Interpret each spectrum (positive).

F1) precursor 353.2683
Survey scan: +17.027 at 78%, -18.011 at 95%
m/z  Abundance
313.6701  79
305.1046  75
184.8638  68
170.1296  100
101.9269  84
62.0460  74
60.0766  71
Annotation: Ion formula probably C21H37O4+. This scan alone may not settle the call. Much of the strong signal is not assigned to this ion. Elutes at 75 s. Energy setting: 30.

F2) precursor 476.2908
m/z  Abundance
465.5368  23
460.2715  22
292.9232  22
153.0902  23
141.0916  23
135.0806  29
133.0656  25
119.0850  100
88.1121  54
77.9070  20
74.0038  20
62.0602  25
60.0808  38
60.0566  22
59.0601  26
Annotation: By mass alone: 135.0806 C9H11O+, 119.0850 C9H11+, 88.1121 C5H14N+, 62.0602 C2H8NO+, 60.0808 C3H10N+, 59.0601 C2H7N2+. The spectrum may be mixed. Elutes at 78 s. Energy setting: 30.

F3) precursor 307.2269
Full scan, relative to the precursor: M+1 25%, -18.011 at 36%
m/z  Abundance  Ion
289.2163  71  C19H29O2+ loss of H2O
219.1379  100  C14H19O2+ loss of C5H12O
139.6639  6
69.1888  6
52.8806  7
Annotation: C19H31O3+; most likely C19H30O3 as [M+H]+. No structure assigned. Estimated probability 0.89. Elutes at 76 s. Energy setting: 30.

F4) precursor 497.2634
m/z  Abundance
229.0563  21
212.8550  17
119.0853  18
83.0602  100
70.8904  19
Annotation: By mass alone: 119.0853 C9H11+, 83.0602 C4H7N2+. Elutes at 76 s. Energy setting: 30.

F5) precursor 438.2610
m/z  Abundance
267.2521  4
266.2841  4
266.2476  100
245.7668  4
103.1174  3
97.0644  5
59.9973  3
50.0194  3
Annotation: Tentative formulas, best first: C20H41NO7P+, score 0.54. If right, neutral C20H40NO7P, [M+H]+. Assuming C20H41NO7P+: fragment formulas: 266.2476 C17H32NO+, 97.0644 C6H9O+. The spectrum may be mixed. Elutes at 78 s. Energy setting: 30.

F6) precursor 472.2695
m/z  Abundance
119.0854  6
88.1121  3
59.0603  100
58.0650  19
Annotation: By mass alone: 119.0854 C9H11+, 59.0603 C2H7N2+, 58.0650 C3H8N+. Elutes at 75 s. Energy setting: 30.

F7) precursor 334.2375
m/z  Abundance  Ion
334.2382  100  C20H32NO3+ precursor
255.3225  5
234.1490  55  C14H20NO2+ loss of C6H12O
194.1172  13  C11H16NO2+ loss of C9H16O
177.0906  27  C11H13O2+ loss of C9H19NO
136.8887  6
133.0649  9  C9H9O+
131.0704  8  C6H11O3+
115.0749  7  C6H11O2+
113.0598  13  C6H9O2+
111.0807  9  C7H11O+
101.0596  9  C5H9O2+
99.0437  6  C5H7O2+
97.0646  19  C6H9O+
95.0857  6  C7H11+
66.8800  6
Annotation: C20H32NO3+; most likely C20H31NO3 as [M+H]+. No structure assigned. Estimated probability 0.84. The spectrum may be mixed. Elutes at 78 s. Energy setting: 30.

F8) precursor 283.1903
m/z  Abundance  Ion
265.2171  14
183.1392  27
135.0803  10  C9H11O+ loss of C7H16O3
127.1115  17  C8H15O+ loss of C8H12O3
123.0806  11  C8H11O+ loss of C8H16O3
121.1012  12  C9H13+ loss of C7H14O4
115.0754  99  C6H11O2+ loss of C10H16O2
113.0598  13  C6H9O2+ loss of C10H18O2
109.1012  16  C8H13+ loss of C8H14O4
97.9411  10
97.0648  33  C6H9O+ loss of C10H18O3
95.0860  12  C7H11+ loss of C9H16O4
83.0490  100  C5H7O+
69.0699  11  C5H9+
Annotation: C16H27O4+; most likely C16H26O4 as [M+H]+. No structure assigned. Estimated probability 0.70. The spectrum may be mixed. Elutes at 76 s. Energy setting: 30.

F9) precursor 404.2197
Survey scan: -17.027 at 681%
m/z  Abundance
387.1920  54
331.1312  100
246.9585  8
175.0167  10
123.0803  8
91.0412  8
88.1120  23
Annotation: Likely metal adduct ion. Estimated probability 0.57. Elutes at 77 s. Energy setting: 30.

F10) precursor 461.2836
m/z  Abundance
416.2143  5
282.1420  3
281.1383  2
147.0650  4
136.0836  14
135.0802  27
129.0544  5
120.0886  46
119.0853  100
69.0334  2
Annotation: By mass alone: 135.0802 C9H11O+, 129.0544 C6H9O3+, 119.0853 C9H11+. Elutes at 75 s. Energy setting: 30.

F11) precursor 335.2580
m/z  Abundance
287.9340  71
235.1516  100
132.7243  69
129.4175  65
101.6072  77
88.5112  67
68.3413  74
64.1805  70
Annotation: Ion formula probably C21H35O3+. Another ion of the same compound would help confirm this. Much of the strong signal is not assigned to this ion. Elutes at 75 s. Energy setting: 30.

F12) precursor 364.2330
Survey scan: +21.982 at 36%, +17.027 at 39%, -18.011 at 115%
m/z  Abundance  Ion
349.7044  17
294.3185  13
263.3178  13
216.0592  13
123.1171  18  C9H15+
120.0572  100  C8H8O+•
113.0598  18  C6H9O2+
99.0440  40  C5H7O2+
97.0649  20  C6H9O+
86.8963  15
Annotation: Ion formula probably C17H34NO7+. Another ion of the same compound would help confirm this. Estimated probability 0.85. Elutes at 78 s. Energy setting: 30.

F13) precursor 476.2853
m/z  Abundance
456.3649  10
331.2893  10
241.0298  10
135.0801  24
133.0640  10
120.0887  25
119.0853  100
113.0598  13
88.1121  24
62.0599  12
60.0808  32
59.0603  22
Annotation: By mass alone: 135.0801 C9H11O+, 119.0853 C9H11+, 113.0598 C6H9O2+, 88.1121 C5H14N+, 62.0599 C2H8NO+, 60.0808 C3H10N+, 59.0603 C2H7N2+. Elutes at 77 s. Energy setting: 30.

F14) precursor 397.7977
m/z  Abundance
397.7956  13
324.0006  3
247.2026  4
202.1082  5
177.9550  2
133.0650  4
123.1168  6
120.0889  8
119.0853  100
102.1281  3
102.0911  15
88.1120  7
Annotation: By mass alone: 123.1168 C9H15+, 119.0853 C9H11+, 102.0911 C5H12NO+, 88.1120 C5H14N+. The spectrum may be mixed. Elutes at 78 s. Energy setting: 30.

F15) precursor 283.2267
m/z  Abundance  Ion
283.2272  23  C17H31O3+ precursor
265.2159  21  C17H29O2+ loss of H2O
197.1516  10
183.1382  23  C11H19O2+ loss of C6H12O
135.1168  11  C10H15+ loss of C7H16O3
123.0800  14  C8H11O+ loss of C9H20O2
115.0751  82  C6H11O2+ loss of C11H20O
113.0960  12  C7H13O+ loss of C10H18O2
113.0597  11  C6H9O2+ loss of C11H22O
97.0646  24  C6H9O+ loss of C11H22O2
95.0855  16  C7H11+ loss of C10H20O3
83.0853  14  C6H11+
83.0490  100  C5H7O+
Annotation: Ion formula probably C17H31O3+. Estimated probability 0.76. The spectrum may be mixed. Elutes at 78 s. Energy setting: 30.

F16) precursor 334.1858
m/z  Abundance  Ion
334.1900  18
234.1485  100  C14H20NO2+ loss of CH8O5
194.1179  37
184.1693  9  C11H22NO+ loss of C4H6O6
177.0907  48  C11H13O2+ loss of C4H15NO5
169.0866  11  C9H13O3+ loss of C6H15NO4
133.0652  15  C9H9O+
113.0595  20  C6H9O2+
101.0594  20  C5H9O2+
97.0649  30  C6H9O+
Annotation: The ion is C15H28NO7+. This scan alone may not settle the call. Estimated probability 0.95. The spectrum may be mixed. Elutes at 76 s. Energy setting: 30.

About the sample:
Organism or sample type: Caenorhabditis elegans
Acquired on: Thermo Orbitrap ID-X Tribrid
Medium: NGM plates with OP50, 51 mM NaCl
Material: whole worms (day 1 adults)
Method: positive mode lipidomics, C18
Genotype: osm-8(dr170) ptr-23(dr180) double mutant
Time: day 1 adult
Sample metadata: sample source: C.Elegans tissue
Dataset: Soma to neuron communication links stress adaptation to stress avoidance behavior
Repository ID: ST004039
